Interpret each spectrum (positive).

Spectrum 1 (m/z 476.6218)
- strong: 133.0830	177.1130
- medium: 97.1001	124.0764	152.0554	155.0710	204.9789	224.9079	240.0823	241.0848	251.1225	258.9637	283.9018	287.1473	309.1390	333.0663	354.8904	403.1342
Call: Low-mass fragments fit 155.0710 C8H11O3+, 97.1001 C7H13+. No formula scored well. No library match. Elutes at 4.0 min.

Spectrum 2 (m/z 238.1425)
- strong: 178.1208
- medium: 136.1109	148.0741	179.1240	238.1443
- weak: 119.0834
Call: Ion formula C13H20NO3+; adduct and structure open. This scan alone may not settle the call. Some main peaks are unassigned, so the spectrum may be mixed. Elutes at 4.6 min.

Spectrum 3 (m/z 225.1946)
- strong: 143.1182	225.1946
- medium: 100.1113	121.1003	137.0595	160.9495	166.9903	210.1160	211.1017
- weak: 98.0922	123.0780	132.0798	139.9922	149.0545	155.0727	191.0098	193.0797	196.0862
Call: [M+H]+ of C13H24N2O, probably Dicyclohexylurea, O=C(NC1CCCCC1)NC1CCCCC1. (p = 0.84). Elutes at 4.8 min.
Peaks:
  m/z 100.1113 C6H14N+
  m/z 121.1003 C9H13+
  m/z 143.1182 C7H15N2O+
  m/z 225.1946 C13H25N2O+ (precursor)
Candidates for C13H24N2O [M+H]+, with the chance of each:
  84% Dicyclohexylurea, O=C(NC1CCCCC1)NC1CCCCC1
  16% not listed

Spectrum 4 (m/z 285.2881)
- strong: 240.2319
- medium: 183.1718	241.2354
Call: Tentative composition C17H37N2O+. This scan alone may not settle the call. (p = 0.76). Elutes at 4.9 min.
Peaks:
  m/z 240.2319 C15H30NO+

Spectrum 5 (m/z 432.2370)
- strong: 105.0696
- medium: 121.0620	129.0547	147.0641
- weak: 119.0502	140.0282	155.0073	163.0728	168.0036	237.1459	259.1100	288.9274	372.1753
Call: Tentative composition C24H34NO6+. This scan alone may not settle the call. (p = 0.71). Elutes at 5.0 min.
Peaks:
  m/z 105.0696 C8H9+
  m/z 119.0502 C8H7O+
  m/z 129.0547 C6H9O3+
  m/z 147.0641 C6H11O4+

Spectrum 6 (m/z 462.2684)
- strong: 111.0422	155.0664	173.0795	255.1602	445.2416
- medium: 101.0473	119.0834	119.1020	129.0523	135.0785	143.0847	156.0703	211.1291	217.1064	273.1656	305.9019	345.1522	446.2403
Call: Neutral losses: NH3 to 445.2416. No formula scored well. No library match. Elutes at 5.4 min.

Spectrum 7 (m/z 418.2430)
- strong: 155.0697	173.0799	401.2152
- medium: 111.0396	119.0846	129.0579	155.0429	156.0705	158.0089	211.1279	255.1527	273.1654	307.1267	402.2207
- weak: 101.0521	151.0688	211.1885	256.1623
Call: Tentative composition C20H36NO8+. (p = 0.58). Elutes at 5.5 min.
Peaks:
  m/z 119.0846 C9H11+
  m/z 129.0579 C9H7N+•
  m/z 155.0697 C8H11O3+
  m/z 158.0089 C5H4NO5+
  m/z 173.0799 C8H13O4+
  m/z 401.2152 C20H33O8+

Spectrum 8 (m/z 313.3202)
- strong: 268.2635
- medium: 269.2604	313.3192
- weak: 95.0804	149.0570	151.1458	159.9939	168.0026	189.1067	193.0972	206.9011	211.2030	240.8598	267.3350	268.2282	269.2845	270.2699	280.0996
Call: Ion C19H41N2O+, likely [M+H]+ of C19H40N2O; structure open. This scan alone may not settle the call. (p = 0.85). Elutes at 5.6 min.
Peaks:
  m/z 268.2635 C17H34NO+
  m/z 269.2604 C16H33N2O+
  m/z 269.2845 C18H37O+
  m/z 313.3192 C19H41N2O+ (precursor)

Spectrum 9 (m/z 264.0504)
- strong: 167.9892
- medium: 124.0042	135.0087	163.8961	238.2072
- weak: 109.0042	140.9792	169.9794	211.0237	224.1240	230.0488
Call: Ion C13H14NOS2+, likely [M+H]+ of C13H13NOS2; structure open. (p = 0.76). Elutes at 5.6 min.
Peaks:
  m/z 211.0237 C10H11OS2+
Candidates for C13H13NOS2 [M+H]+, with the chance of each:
  46% 2-(1,3-benzothiazol-2-ylsulfanyl)cyclohexan-1-one, O=C1CCCCC1Sc1nc2ccccc2s1
  54% not listed

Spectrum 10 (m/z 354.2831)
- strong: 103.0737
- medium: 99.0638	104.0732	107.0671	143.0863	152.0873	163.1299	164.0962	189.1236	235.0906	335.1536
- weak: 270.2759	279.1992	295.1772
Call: Tentative composition C17H40NO6+. This scan alone may not settle the call. Some main peaks are unassigned, so the spectrum may be mixed. Elutes at 5.6 min.

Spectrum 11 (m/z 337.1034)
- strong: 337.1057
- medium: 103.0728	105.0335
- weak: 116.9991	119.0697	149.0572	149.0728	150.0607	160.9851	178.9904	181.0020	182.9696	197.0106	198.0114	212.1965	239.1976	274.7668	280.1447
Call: Tentative composition C18H18NaO5+. This scan alone may not settle the call. Elutes at 5.6 min.

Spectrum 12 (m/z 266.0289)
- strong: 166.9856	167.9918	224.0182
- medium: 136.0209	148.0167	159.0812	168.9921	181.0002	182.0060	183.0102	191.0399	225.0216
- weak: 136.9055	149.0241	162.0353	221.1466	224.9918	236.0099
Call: Tentative composition C12H12NO2S2+. This spectrum alone may not be enough to confirm it. Elutes at 5.7 min.

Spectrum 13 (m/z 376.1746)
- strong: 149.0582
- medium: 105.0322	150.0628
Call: Ion formula C20H26NO6+; adduct and structure open. This scan alone may not settle the call. Elutes at 5.7 min.

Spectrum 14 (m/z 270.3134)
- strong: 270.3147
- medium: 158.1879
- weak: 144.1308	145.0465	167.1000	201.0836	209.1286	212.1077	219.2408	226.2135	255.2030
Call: Ion formula C18H40N+; adduct and structure open. This scan alone may not settle the call. Elutes at 5.8 min.

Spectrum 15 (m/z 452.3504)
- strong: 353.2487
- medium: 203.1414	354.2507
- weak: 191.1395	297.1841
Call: Tentative composition C30H46NO2+. This scan alone may not settle the call. (p = 0.77). Elutes at 5.8 min.
Peaks:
  m/z 297.1841 C20H25O2+
  m/z 353.2487 C24H33O2+

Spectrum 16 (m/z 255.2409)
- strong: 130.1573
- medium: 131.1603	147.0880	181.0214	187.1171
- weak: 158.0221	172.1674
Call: Tentative composition C15H31N2O+. This scan alone may not settle the call. Some main peaks are unassigned, so the spectrum may be mixed. Elutes at 6.1 min.

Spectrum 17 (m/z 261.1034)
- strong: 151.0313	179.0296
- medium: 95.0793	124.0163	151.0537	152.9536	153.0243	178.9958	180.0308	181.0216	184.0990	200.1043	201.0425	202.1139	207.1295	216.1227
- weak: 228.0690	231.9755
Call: Tentative composition C14H17N2OS+. This scan alone may not settle the call. Some main peaks are unassigned, so the spectrum may be mixed. Elutes at 6.1 min.

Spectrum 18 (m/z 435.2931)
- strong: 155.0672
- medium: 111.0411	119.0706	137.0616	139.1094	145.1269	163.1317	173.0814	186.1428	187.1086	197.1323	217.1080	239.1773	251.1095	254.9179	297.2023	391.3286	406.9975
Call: Low-mass fragments fit 163.1317 C8H19O3+, 119.0706 C5H11O3+. No formula scored well. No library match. Elutes at 6.2 min.

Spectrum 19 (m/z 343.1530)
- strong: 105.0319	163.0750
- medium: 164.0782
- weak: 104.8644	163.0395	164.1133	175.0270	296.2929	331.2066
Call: Ion formula C20H23O5+; adduct and structure open. This scan alone may not settle the call. Some main peaks are unassigned, so the spectrum may be mixed. Elutes at 6.3 min.

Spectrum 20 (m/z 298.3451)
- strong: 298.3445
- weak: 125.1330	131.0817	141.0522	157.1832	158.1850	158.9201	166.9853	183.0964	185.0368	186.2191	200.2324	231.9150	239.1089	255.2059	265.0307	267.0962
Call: Ion formula C20H44N+; adduct and structure open. This scan alone may not settle the call. Elutes at 6.4 min.

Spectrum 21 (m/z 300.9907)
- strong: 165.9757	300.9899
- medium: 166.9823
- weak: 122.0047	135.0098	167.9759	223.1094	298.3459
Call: Tentative composition C14H9N2S3+. This scan alone may not settle the call. Elutes at 6.4 min.

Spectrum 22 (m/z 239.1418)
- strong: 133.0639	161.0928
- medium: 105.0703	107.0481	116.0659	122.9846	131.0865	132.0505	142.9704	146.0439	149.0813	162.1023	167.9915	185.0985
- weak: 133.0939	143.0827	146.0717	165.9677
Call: Tentative composition C17H19O+. Some main peaks are unassigned, so the spectrum may be mixed. Elutes at 6.8 min.

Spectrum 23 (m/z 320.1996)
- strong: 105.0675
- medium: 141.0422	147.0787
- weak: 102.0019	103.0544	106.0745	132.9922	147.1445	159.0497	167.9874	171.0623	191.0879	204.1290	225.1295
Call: Ion formula C22H26NO+; adduct and structure open. This scan alone may not settle the call. Some main peaks are unassigned, so the spectrum may be mixed. Elutes at 6.8 min.

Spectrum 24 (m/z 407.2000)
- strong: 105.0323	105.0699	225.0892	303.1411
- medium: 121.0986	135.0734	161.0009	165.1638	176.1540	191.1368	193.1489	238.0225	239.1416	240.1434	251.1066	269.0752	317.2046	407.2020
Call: Ion formula C29H27O2+; adduct and structure open. This scan alone may not settle the call. Elutes at 6.8 min.

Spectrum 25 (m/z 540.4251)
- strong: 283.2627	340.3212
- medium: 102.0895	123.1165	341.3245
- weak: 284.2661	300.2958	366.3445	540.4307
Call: Ion C31H58NO6+, likely [M+H]+ of C31H57NO6; structure open. Likely class: Fatty Acyls. (p = 0.79). Elutes at 6.9 min.
Peaks:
  m/z 123.1165 C9H15+
  m/z 283.2627 C18H35O2+
  m/z 340.3212 C21H42NO2+
  m/z 540.4307 C31H58NO6+ (precursor)
Candidates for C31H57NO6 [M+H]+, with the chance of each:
  23% CCCCCCCCCCCCCCCC(=O)OCCN1C(C)(C)CC(OC(=O)CCC(=O)O)CC1(C)C (in silico)
  77% not listed

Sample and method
Source: Trachymyrmex septentrionalis fungus garden (with Leucoagaricus fungus)
Instrument: maXis
Setting: North Carolina (colony collection site)
Method: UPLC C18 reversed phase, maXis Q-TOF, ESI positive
Latitude and longitude as deposited: 34.41 N, 78.98 W
Extract: dichloromethane-methanol 2:1
Health: healthy
Material: fungus garden
Dataset: Fungus-growing T. septentrionalis Gardens Extracts LC-MS/MS
